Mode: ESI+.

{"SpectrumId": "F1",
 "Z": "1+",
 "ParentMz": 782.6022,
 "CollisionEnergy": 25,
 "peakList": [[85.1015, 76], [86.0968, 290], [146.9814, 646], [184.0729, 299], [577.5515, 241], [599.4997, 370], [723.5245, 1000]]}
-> Ion formula probably C43H86NNaO7P+. Class: Glycerophospholipids. (p = 0.76). RT 11.9 min.
Peak assignments: 146.9814 C2H5NaO4P+; 86.0968 C5H12N+; 85.1015 C6H13+

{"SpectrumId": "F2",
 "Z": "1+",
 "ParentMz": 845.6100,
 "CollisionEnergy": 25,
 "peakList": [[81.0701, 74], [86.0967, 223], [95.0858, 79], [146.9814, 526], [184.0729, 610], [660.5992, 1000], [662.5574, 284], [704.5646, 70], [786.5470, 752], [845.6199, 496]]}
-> Probably PS 40:2, C46H86NO10P, as [M+H]+. The selected precursor is its M+1 isotope peak. (p = 0.72). RT 12.0 min.

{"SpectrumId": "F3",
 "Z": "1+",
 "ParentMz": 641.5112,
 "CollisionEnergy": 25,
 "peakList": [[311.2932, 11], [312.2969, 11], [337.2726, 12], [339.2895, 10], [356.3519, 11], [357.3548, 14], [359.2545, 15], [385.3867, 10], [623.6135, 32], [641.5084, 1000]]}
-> Ion formula probably C39H70NaO5+. Another ion of the same compound would help confirm this. RT 12.0 min.

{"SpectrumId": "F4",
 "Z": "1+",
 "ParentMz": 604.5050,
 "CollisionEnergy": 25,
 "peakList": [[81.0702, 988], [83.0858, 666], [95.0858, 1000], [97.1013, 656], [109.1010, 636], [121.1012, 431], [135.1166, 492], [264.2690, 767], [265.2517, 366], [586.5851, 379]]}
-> Tentatively the lipid Cer 36:1;O2 (C36H71NO3, [M+K]+). Another ion of the same compound would help confirm this. (p = 0.67). RT 12.0 min.
Peak assignments: 264.2690 C18H34N+; 135.1166 C10H15+; 121.1012 C9H13+; 109.1010 C8H13+; 97.1013 C7H13+; 95.0858 C7H11+; 83.0858 C6H11+; 81.0702 C6H9+

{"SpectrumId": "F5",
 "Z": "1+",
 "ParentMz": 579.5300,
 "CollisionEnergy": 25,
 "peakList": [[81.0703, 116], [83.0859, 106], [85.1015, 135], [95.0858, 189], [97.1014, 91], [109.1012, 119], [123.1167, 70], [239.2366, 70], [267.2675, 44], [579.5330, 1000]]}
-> Fragments with one fitting formula: 123.1167 C9H15+, 109.1012 C8H13+, 97.1014 C7H13+, 95.0858 C7H11+, 85.1015 C6H13+, 83.0859 C6H11+, 81.0703 C6H9+. No formula scored well. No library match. RT 12.0 min.

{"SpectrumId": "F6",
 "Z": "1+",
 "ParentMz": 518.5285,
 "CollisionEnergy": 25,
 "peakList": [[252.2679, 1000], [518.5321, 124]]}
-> Ion formula probably C35H68NO+. (p = 0.64). RT 12.0 min.
Possible structures for C35H69NO2 [M+H-H2O]+ (probability): 0.12 CCCCCCCCCCCCC=CC(O)C(C)NC(=O)CCCCCCCCCCCCCCCCC (in silico); 0.88 other
Peak assignments: 518.5321 precursor; 252.2679 C17H34N+

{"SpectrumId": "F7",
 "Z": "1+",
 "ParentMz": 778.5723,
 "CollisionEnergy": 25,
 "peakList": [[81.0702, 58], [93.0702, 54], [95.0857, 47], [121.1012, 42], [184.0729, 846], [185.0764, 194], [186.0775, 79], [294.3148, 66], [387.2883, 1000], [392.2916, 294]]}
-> Composition C45H81NO7P+; not identified further. RT 12.0 min.

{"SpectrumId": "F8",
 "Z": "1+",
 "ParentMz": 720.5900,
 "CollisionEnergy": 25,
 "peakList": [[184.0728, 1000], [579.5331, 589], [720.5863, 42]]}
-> Likely formula C40H82NO7P ([M+H]+, ion C40H83NO7P+). (p = 0.83) The spectrum may be mixed. RT 12.0 min.
Peak assignments: 720.5863 precursor; 184.0728 C5H15NO4P+

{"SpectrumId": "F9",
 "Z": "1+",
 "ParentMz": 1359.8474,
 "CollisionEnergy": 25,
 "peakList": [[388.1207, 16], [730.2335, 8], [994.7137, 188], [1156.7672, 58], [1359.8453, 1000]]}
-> Likely formula C68H124N2O23 ([M+Na]+, ion C68H124N2NaO23+). (p = 0.72). RT 12.0 min.

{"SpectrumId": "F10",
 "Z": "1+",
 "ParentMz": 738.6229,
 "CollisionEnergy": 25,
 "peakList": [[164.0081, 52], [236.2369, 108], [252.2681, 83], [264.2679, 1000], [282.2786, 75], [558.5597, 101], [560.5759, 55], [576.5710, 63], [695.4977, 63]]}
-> Probably HexCer 38:1;O2, C44H85NO8, as [M+H-H2O]+. (p = 0.81). RT 12.0 min.
Peak assignments: 576.5710 C38H74NO2+ (loss of C6H10O5); 560.5759 C38H74NO+ (loss of C6H10O6); 558.5597 C38H72NO+ (loss of C6H12O6); 282.2786 C18H36NO+; 264.2679 C18H34N+; 252.2681 C17H34N+; 236.2369 C16H30N+

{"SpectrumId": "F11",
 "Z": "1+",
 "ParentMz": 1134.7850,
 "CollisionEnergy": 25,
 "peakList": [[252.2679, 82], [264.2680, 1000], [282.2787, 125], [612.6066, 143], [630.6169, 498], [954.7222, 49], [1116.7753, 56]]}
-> Likely formula C60H111NO18 ([M+H]+, ion C60H112NO18+). (p = 0.97). RT 12.0 min.
Possible structures for C60H111NO18 [M+H]+ (probability): 0.30 CCCCCCCCC=CCCCCCCCCCCCCCC(=O)NC(COC1OC(CO)C(OC2OC(CO)C(OC3OC(CO)C(O)C(O)C3O)C(O)C2O)C(O)C1O)C(O)C=CCCCCCCCCCCCCC; 0.12 iGb3Cer d18:1/24:1, CCCCCCCCC=CCCCCCCCCCCCCCC(=O)NC(COC1OC(CO)C(OC2OC(CO)C(O)C(OC3OC(CO)C(O)C(O)C3O)C2O)C(O)C1O)C(O)C=CCCCCCCCCCCCCC; 0.58 other
Peak assignments: 1116.7753 C60H110NO17+ (loss of H2O); 630.6169 C42H80NO2+; 282.2787 C18H36NO+; 264.2680 C18H34N+; 252.2679 C17H34N+

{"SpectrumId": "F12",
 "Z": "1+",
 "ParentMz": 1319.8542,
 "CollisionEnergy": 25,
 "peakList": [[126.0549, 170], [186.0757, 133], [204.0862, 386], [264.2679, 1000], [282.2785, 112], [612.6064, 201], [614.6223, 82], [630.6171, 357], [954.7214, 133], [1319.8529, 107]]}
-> Tentatively GA1 d18:1/24:1, CCCCCCCCC=CCCCCCCCCCCCCCC(=O)NC(COC1OC(CO)C(OC2OC(CO)C(OC3OC(CO)C(O)C(OC4OC(CO)C(O)C(O)C4O)C3NC(C)=O)C(O)C2O)C(O)C1O)C(O)C=CCCCCCCCCCCCCC or a related isomer (C68H124N2O23, [M+H-H2O]+). (p = 0.52). RT 12.0 min.
Peak assignments: 1319.8529 precursor; 282.2785 C18H36NO+; 264.2679 C18H34N+; 204.0862 C8H14NO5+; 186.0757 C8H12NO4+; 126.0549 C6H8NO2+

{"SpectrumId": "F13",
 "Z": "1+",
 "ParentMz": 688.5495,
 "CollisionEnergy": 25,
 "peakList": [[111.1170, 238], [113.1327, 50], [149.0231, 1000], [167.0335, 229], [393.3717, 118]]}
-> Fragments with one fitting formula: 149.0231 C8H5O3+, 113.1327 C8H17+, 111.1170 C8H15+. Commonly read as 149.0231 (phthalate), though other structures fit. No formula scored well. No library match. RT 12.0 min.

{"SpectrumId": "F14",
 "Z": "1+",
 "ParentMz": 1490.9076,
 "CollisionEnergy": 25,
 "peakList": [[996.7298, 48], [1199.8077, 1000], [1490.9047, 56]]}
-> Likely formula C73H133N3O26 ([M+Na]+, ion C73H133N3NaO26+). (p = 0.83). RT 12.1 min.
Possible structures for C73H133N3O26 [M+Na]+ (probability): 0.15 GM2 d18:1/24:0, CCCCCCCCCCCCCC=CC(O)C(COC1OC(CO)C(OC2OC(CO)C(OC3OC(CO)C(O)C(O)C3NC(C)=O)C(OC3(C(=O)O)CC(O)C(NC(C)=O)C(C(O)C(O)CO)O3)C2O)C(O)C1O)NC(=O)CCCCCCCCCCCCCCCCCCCCCCC; 0.04 GM2 d20:1/22:0, CCCCCCCCCCCCCCCC=CC(O)C(COC1OC(CO)C(OC2OC(CO)C(OC3OC(CO)C(O)C(O)C3NC(C)=O)C(OC3(C(=O)O)CC(O)C(NC(C)=O)C(C(O)C(O)CO)O3)C2O)C(O)C1O)NC(=O)CCCCCCCCCCCCCCCCCCCCC; 0.81 other
Peak assignments: 1490.9047 precursor; 1199.8077 C58H119O24+

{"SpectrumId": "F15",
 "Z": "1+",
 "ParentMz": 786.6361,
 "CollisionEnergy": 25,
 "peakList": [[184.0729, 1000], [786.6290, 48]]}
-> Ion formula probably C45H89NO7P+. RT 12.1 min.
Peak assignments: 786.6290 precursor; 184.0729 C5H15NO4P+

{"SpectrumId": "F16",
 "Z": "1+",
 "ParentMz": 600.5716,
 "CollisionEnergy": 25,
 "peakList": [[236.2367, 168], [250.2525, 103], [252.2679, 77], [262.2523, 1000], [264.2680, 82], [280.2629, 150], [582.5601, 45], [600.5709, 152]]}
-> Probably Cer 40:3;O2, C40H75NO3, as [M+H-H2O]+. (p = 0.74). RT 12.1 min.
Peak assignments: 600.5709 precursor; 582.5601 C40H72NO+ (loss of H2O); 280.2629 C18H34NO+; 264.2680 C18H34N+; 262.2523 C18H32N+; 252.2679 C17H34N+; 250.2525 C17H32N+; 236.2367 C16H30N+

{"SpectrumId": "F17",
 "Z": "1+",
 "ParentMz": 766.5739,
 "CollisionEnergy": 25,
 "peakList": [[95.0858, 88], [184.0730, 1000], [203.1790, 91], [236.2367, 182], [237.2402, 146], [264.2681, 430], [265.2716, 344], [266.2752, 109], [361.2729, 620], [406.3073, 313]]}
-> Ion formula probably C44H81NO7P+. (p = 0.59). RT 12.1 min.
Peak assignments: 406.3073 C21H45NO4P+; 361.2729 C23H37O3+; 264.2681 C18H34N+; 236.2367 C16H30N+; 203.1790 C15H23+; 184.0730 C5H15NO4P+; 95.0858 C7H11+

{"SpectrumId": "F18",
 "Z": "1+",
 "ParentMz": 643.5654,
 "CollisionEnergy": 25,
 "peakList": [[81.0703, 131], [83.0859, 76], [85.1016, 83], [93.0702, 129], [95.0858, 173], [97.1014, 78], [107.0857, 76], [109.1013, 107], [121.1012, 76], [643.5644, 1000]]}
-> Ion formula probably C42H75O4+. RT 12.1 min.
Peak assignments: 643.5644 precursor; 121.1012 C9H13+; 109.1013 C8H13+; 107.0857 C8H11+; 97.1014 C7H13+; 95.0858 C7H11+; 93.0702 C7H9+; 85.1016 C6H13+; 83.0859 C6H11+; 81.0703 C6H9+

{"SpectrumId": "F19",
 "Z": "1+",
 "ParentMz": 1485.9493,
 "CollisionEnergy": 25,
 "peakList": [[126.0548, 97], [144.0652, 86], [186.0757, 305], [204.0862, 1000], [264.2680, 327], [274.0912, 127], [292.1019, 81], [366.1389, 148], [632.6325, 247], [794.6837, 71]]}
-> Tentatively GM2 d18:1/24:0, CCCCCCCCCCCCCC=CC(O)C(COC1OC(CO)C(OC2OC(CO)C(OC3OC(CO)C(O)C(O)C3NC(C)=O)C(OC3(C(=O)O)CC(O)C(NC(C)=O)C(C(O)C(O)CO)O3)C2O)C(O)C1O)NC(=O)CCCCCCCCCCCCCCCCCCCCCCC or a related isomer (C73H133N3O26, [M+NH4]+). (p = 0.51). RT 12.1 min.
Possible structures for C73H133N3O26 [M+NH4]+ (probability): 0.15 GM2 d18:1/24:0, CCCCCCCCCCCCCC=CC(O)C(COC1OC(CO)C(OC2OC(CO)C(OC3OC(CO)C(O)C(O)C3NC(C)=O)C(OC3(C(=O)O)CC(O)C(NC(C)=O)C(C(O)C(O)CO)O3)C2O)C(O)C1O)NC(=O)CCCCCCCCCCCCCCCCCCCCCCC; 0.85 other
Peak assignments: 366.1389 C14H24NO10+; 274.0912 C9H14N4O6+•; 264.2680 C18H34N+; 204.0862 C8H14NO5+; 186.0757 C8H12NO4+; 144.0652 C6H10NO3+; 126.0548 C6H8NO2+

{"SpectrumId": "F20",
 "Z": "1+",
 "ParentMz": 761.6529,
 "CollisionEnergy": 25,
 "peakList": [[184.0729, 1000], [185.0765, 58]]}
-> Likely formula C43H89N2O6P ([M+H]+, ion C43H90N2O6P+). (p = 0.88). RT 12.1 min.
Peak assignments: 184.0729 C5H15NO4P+

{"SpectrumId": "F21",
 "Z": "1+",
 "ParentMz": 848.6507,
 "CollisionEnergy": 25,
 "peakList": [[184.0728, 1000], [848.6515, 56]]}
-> Likely formula C50H90NO7P ([M+H]+, ion C50H91NO7P+). (p = 0.81). RT 12.1 min.
Peak assignments: 848.6515 precursor; 184.0728 C5H15NO4P+

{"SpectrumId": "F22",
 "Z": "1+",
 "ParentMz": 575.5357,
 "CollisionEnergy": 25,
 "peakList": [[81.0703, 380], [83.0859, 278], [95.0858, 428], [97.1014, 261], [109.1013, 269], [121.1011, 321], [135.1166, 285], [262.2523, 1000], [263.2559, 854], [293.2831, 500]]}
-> Fragments with one fitting formula: 135.1166 C10H15+, 121.1011 C9H13+, 109.1013 C8H13+, 97.1014 C7H13+, 95.0858 C7H11+, 83.0859 C6H11+, 81.0703 C6H9+. No formula scored well. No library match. RT 12.1 min.

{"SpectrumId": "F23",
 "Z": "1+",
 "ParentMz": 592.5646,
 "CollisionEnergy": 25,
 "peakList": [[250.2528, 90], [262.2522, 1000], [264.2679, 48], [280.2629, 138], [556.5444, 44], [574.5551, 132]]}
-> Probably Cer 38:2;O2, C38H73NO3, as [M+H]+. (p = 0.70). RT 12.1 min.
Peak assignments: 574.5551 C38H72NO2+ (loss of H2O); 556.5444 C38H70NO+ (loss of 2 H2O); 280.2629 C18H34NO+; 264.2679 C18H34N+; 262.2522 C18H32N+; 250.2528 C17H32N+

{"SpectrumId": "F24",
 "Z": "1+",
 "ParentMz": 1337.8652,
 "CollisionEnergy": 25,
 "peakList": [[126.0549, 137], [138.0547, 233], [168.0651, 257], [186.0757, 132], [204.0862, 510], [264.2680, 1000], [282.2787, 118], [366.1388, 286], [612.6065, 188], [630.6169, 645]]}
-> Tentatively GA1 d18:1/24:1, CCCCCCCCC=CCCCCCCCCCCCCCC(=O)NC(COC1OC(CO)C(OC2OC(CO)C(OC3OC(CO)C(O)C(OC4OC(CO)C(O)C(O)C4O)C3NC(C)=O)C(O)C2O)C(O)C1O)C(O)C=CCCCCCCCCCCCCC or a related isomer (C68H124N2O23, [M+H]+). (p = 0.53). RT 12.1 min.
Possible structures for C68H124N2O23 [M+H]+ (probability): 0.11 Gb4Cer d18:1/24:1, CCCCCCCCC=CCCCCCCCCCCCCCC(=O)NC(COC1OC(CO)C(OC2OC(CO)C(OC3OC(CO)C(O)C(OC4OC(CO)C(O)C(O)C4NC(C)=O)C3O)C(O)C2O)C(O)C1O)C(O)C=CCCCCCCCCCCCCC; 0.03 GA1 d18:1/24:1, CCCCCCCCC=CCCCCCCCCCCCCCC(=O)NC(COC1OC(CO)C(OC2OC(CO)C(OC3OC(CO)C(O)C(OC4OC(CO)C(O)C(O)C4O)C3NC(C)=O)C(O)C2O)C(O)C1O)C(O)C=CCCCCCCCCCCCCC; 0.86 other
Peak assignments: 366.1388 C14H24NO10+; 282.2787 C18H36NO+; 264.2680 C18H34N+; 204.0862 C8H14NO5+; 186.0757 C8H12NO4+; 168.0651 C8H10NO3+; 138.0547 C7H8NO2+; 126.0549 C6H8NO2+

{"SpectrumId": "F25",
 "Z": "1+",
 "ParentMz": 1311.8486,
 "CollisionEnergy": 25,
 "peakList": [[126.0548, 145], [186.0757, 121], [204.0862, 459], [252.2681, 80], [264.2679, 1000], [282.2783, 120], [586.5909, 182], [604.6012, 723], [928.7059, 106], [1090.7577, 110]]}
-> Tentatively GA1 d18:1/22:0, CCCCCCCCCCCCCC=CC(O)C(COC1OC(CO)C(OC2OC(CO)C(OC3OC(CO)C(O)C(OC4OC(CO)C(O)C(O)C4O)C3NC(C)=O)C(O)C2O)C(O)C1O)NC(=O)CCCCCCCCCCCCCCCCCCCCC or a related isomer (C66H122N2O23, [M+H]+). (p = 0.53). RT 12.1 min.
Peak assignments: 264.2679 C18H34N+; 252.2681 C17H34N+; 204.0862 C8H14NO5+; 186.0757 C8H12NO4+; 126.0548 C6H8NO2+

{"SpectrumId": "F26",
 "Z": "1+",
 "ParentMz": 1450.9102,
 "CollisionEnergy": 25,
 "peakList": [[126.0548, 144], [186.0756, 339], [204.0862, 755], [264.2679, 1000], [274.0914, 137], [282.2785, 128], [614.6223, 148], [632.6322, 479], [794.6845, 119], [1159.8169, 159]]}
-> Ion formula probably C73H132N3O25+. Another ion of the same compound would help confirm this. (p = 0.85). RT 12.1 min.
Peak assignments: 282.2785 C18H36NO+; 274.0914 C11H16NO7+; 264.2679 C18H34N+; 204.0862 C8H14NO5+; 186.0756 C8H12NO4+; 126.0548 C6H8NO2+

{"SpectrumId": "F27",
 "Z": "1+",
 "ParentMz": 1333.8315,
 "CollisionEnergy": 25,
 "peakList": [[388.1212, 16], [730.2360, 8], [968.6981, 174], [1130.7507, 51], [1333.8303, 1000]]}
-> Ion formula probably C66H122N2NaO23+. RT 12.1 min.

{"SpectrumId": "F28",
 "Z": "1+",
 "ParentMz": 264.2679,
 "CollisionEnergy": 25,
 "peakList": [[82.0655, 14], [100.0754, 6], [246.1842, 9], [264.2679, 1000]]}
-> Composition C18H34N+; not identified further. May be an in-source fragment. RT 12.1 min.

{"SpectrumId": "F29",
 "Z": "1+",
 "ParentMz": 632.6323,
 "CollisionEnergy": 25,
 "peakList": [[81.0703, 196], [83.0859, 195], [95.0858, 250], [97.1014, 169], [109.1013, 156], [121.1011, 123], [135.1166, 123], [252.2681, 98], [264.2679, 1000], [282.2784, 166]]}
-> Likely formula C42H83NO3 ([M+H-H2O]+, ion C42H82NO2+). (p = 0.85) The spectrum may be mixed. RT 12.1 min.
Peak assignments: 282.2784 C18H36NO+; 264.2679 C18H34N+; 252.2681 C17H34N+; 135.1166 C10H15+; 121.1011 C9H13+; 109.1013 C8H13+; 97.1014 C7H13+; 95.0858 C7H11+; 83.0859 C6H11+; 81.0703 C6H9+

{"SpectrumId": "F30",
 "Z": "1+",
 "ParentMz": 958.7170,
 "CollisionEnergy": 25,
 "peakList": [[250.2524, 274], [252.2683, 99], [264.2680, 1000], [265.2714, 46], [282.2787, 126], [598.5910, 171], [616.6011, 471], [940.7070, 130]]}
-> Tentatively the lipid Hex2Cer 41:2;O2 (C53H99NO13, [M+H]+). (p = 0.53). RT 12.1 min.
Peak assignments: 940.7070 C53H98NO12+ (loss of H2O); 598.5910 C41H76NO+; 282.2787 C18H36NO+; 264.2680 C18H34N+; 252.2683 C17H34N+; 250.2524 C17H32N+

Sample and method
Species: Homo sapiens
Mass spectrometer: ABI Sciex 6600 TripleTOF
Run details: material: Cultured cells; genotype: wild type; strain: PLC/PRF/5 (PLC) hepatocellular carcinoma cell line; chromatography: HILIC; ACQUITY UPLC BEH Amide (100 x 2.1mm,1.7um)
Dataset: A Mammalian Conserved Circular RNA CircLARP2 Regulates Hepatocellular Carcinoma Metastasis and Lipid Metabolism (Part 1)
